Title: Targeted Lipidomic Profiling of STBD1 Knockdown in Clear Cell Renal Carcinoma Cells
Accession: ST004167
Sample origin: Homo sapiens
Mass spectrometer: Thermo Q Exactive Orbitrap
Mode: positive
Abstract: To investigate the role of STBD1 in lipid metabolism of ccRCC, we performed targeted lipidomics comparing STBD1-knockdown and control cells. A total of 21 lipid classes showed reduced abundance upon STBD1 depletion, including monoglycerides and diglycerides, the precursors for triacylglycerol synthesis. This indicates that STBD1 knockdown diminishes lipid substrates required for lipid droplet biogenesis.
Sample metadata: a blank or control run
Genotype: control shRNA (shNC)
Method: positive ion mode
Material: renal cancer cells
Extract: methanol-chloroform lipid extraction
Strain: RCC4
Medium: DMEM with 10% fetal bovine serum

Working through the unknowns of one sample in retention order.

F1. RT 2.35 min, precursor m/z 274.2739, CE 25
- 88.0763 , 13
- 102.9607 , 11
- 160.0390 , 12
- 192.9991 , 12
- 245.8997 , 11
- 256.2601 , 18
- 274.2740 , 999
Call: Ion formula probably C16H36NO2+.

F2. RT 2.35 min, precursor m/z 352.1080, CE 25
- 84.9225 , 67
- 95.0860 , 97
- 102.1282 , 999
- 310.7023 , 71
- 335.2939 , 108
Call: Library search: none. No confident formula. By mass alone: 102.1282 C6H16N+, 95.0860 C7H11+.

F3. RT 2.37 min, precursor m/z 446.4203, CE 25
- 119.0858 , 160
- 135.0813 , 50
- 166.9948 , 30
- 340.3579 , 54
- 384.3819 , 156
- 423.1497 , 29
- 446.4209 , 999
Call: Ion formula C26H56NO4+; adduct and structure open.

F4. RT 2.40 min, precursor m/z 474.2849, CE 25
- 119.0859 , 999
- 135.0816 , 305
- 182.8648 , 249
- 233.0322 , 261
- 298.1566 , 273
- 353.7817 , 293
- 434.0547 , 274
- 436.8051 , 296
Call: Ion formula probably C27H40NO6+. A better scan would help confirm this.
Assigned peaks: 119.0859 = C9H11+; 135.0816 = C9H11O+; 233.0322 = C11H7NO5+•

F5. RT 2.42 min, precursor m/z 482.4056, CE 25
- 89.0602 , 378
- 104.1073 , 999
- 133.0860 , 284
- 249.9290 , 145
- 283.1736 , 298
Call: Ion formula probably C25H56NO7+. A better scan would help confirm this.

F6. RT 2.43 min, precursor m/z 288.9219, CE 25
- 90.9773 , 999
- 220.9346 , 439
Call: Reads as inorganic or metal-containing ion.

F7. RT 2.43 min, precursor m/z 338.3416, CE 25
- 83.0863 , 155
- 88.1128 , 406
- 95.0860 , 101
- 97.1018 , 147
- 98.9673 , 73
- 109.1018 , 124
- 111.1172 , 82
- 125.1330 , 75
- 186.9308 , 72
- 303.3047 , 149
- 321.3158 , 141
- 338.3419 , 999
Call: Likely the lipid FA 22:1 amide (C22H43NO, [M+H]+).
Assigned peaks: 83.0863 = C6H11+; 88.1128 = C5H14N+; 95.0860 = C7H11+; 97.1018 = C7H13+; 109.1018 = C8H13+; 111.1172 = C8H15+; 125.1330 = C9H17+; 321.3158 = C22H41O+; 338.3419 = precursor

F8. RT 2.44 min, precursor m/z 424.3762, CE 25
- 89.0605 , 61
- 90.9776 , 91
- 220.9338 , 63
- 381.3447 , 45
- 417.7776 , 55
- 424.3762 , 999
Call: Ion formula C24H51NNaO3+; adduct and structure open. Another ion of the same compound would help confirm this.

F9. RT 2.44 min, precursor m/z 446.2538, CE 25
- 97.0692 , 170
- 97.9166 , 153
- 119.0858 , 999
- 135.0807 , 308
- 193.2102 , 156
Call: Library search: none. Tentative formulas, best first: C25H36NO6+ (56% of fragment height). By mass alone: 119.0858 C9H11+.

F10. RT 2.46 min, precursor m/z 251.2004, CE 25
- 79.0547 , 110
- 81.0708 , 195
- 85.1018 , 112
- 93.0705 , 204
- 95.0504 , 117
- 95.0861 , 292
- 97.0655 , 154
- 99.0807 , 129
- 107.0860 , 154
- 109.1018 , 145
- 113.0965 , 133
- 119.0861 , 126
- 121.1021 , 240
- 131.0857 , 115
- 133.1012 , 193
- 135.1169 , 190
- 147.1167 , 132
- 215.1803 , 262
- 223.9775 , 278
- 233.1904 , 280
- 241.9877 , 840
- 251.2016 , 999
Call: Ion formula C16H27O2+; adduct and structure open.
Assigned peaks: 79.0547 = C6H7+; 81.0708 = C6H9+; 85.1018 = C6H13+; 93.0705 = C7H9+; 95.0504 = C6H7O+; 95.0861 = C7H11+; 97.0655 = C6H9O+; 99.0807 = C6H11O+; 107.0860 = C8H11+; 109.1018 = C8H13+; 113.0965 = C7H13O+; 119.0861 = C9H11+; 121.1021 = C9H13+; 131.0857 = C10H11+; 133.1012 = C10H13+; 135.1169 = C10H15+; 147.1167 = C11H15+; 215.1803 = C16H23+; 233.1904 = C16H25O+; 251.2016 = precursor

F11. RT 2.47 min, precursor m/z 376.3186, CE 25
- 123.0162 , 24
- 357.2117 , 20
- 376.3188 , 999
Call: Ion formula C22H43NNaO2+; adduct and structure open. Another ion of the same compound would help confirm this.

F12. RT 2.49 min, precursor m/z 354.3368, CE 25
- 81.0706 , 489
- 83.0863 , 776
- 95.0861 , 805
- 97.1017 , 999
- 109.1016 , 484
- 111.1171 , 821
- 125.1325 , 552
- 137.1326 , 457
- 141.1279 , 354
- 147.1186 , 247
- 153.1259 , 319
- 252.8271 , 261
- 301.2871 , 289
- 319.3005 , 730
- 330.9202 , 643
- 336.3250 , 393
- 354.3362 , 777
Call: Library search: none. Tentative formulas, best first: C22H44NO2+ (57% of fragment height). The first would be C22H43NO2 as [M+H]+. Assuming C22H44NO2+: fragments: 319.3005 C22H39O+, 141.1279 C9H17O+, 137.1326 C10H17+, 125.1325 C9H17+, 111.1171 C8H15+, 109.1016 C8H13+, 97.1017 C7H13+, 95.0861 C7H11+, 83.0863 C6H11+, 81.0706 C6H9+. Neutral losses: H2O + NH3 to 319.3005.

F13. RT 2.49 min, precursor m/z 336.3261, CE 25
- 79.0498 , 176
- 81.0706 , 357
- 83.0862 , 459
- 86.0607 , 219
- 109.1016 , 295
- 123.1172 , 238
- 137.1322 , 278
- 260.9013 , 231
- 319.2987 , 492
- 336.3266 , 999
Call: Ion formula probably C22H42NO+.
Assigned peaks: 81.0706 = C6H9+; 83.0862 = C6H11+; 86.0607 = C4H8NO+; 109.1016 = C8H13+; 123.1172 = C9H15+; 336.3266 = precursor

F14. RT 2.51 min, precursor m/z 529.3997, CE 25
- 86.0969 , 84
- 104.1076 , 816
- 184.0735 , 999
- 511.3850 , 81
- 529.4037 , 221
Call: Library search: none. Tentative formulas, best first: C32H53N2O4+ (82% of fragment height). Assuming C32H53N2O4+: fragments: 104.1076 C5H14NO+, 86.0969 C5H12N+.

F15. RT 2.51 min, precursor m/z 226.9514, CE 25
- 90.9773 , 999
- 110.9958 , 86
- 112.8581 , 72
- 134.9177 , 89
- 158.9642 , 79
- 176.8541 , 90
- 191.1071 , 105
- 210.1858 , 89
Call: Reads as salt cluster ion (C3HO4F3Na3+).

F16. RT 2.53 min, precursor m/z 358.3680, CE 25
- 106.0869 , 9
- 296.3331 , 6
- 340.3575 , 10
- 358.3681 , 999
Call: Ion formula C22H48NO2+; adduct and structure open.
Assigned peaks: 106.0869 = C4H12NO2+; 296.3331 = C20H42N+; 358.3681 = precursor
Structure candidates, most likely first: behenic-acid, CCCCCCCCCCCCCCCCCCCCCC(=O)O as [M+NH4]+ 0.27; 3-[methyl(octadecyl)amino]propane-1,2-diol, CCCCCCCCCCCCCCCCCCN(C)CC(O)CO as [M+H]+ 0.03; something else 0.70

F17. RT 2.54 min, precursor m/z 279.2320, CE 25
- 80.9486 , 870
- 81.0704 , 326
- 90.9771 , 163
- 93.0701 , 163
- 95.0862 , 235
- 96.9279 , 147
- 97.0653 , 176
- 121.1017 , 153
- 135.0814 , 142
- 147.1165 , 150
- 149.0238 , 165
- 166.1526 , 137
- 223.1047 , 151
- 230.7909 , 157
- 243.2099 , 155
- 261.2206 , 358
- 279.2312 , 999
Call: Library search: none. No confident formula. By mass alone: 135.0814 C9H11O+, 121.1017 C9H13+, 97.0653 C6H9O+, 95.0862 C7H11+, 93.0701 C7H9+, 81.0704 C6H9+. The spectrum may be mixed.

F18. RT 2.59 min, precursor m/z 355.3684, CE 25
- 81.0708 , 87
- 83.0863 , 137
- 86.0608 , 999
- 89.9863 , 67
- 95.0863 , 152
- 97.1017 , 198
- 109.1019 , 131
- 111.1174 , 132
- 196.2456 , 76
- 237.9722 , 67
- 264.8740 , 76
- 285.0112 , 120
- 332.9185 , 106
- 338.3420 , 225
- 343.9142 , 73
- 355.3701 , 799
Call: Ion C22H47N2O+, likely [M+H]+ of C22H46N2O; structure open. The spectrum may be mixed.
Assigned peaks: 81.0708 = C6H9+; 83.0863 = C6H11+; 86.0608 = C4H8NO+; 95.0863 = C7H11+; 97.1017 = C7H13+; 109.1019 = C8H13+; 111.1174 = C8H15+; 355.3701 = precursor
Structure candidates for C22H46N2O [M+H]+, most likely first: CCCCCCCCCCCCCCCCCCNCCCC(N)=O (in silico) 0.19; 4-amino-N-octadecylbutanamide, CCCCCCCCCCCCCCCCCCNC(=O)CCCN 0.13; something else 0.68

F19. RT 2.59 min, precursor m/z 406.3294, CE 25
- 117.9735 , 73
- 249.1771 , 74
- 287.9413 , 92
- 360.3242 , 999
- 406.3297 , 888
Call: Ion formula probably C23H45NNaO3+.

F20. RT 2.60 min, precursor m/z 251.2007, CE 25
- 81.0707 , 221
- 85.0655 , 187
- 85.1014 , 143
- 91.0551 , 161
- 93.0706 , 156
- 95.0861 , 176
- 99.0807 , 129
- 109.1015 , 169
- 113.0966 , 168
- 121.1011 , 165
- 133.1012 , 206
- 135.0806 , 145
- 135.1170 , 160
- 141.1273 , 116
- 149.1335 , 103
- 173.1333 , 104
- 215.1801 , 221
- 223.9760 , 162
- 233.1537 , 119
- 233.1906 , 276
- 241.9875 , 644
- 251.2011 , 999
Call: Ion formula C16H27O2+; adduct and structure open.
Assigned peaks: 81.0707 = C6H9+; 85.0655 = C5H9O+; 85.1014 = C6H13+; 91.0551 = C7H7+; 93.0706 = C7H9+; 95.0861 = C7H11+; 99.0807 = C6H11O+; 109.1015 = C8H13+; 113.0966 = C7H13O+; 121.1011 = C9H13+; 133.1012 = C10H13+; 135.0806 = C9H11O+; 135.1170 = C10H15+; 141.1273 = C9H17O+; 149.1335 = C11H17+; 173.1333 = C13H17+; 215.1801 = C16H23+; 233.1906 = C16H25O+; 251.2011 = precursor

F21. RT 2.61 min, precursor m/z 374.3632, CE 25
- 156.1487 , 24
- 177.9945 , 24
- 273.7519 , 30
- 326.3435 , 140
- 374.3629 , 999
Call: Ion formula probably C22H48NO3+.
Assigned peaks: 326.3435 = C21H44NO+; 374.3629 = precursor
Structure candidates, most likely first: 10-hydroxydocosanoic acid, CCCCCCCCCCCCC(O)CCCCCCCCC(=O)O as [M+NH4]+ 0.12; hydroxy-bis(2-hydroxyethyl)-octadecylazanium, CCCCCCCCCCCCCCCCCC[N+](O)(CCO)CCO as [M]+ 0.04; something else 0.84

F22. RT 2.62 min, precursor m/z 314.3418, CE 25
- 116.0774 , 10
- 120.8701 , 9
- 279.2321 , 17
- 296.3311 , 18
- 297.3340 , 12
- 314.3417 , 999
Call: Ion formula C20H44NO+; adduct and structure open. A better scan would help confirm this.
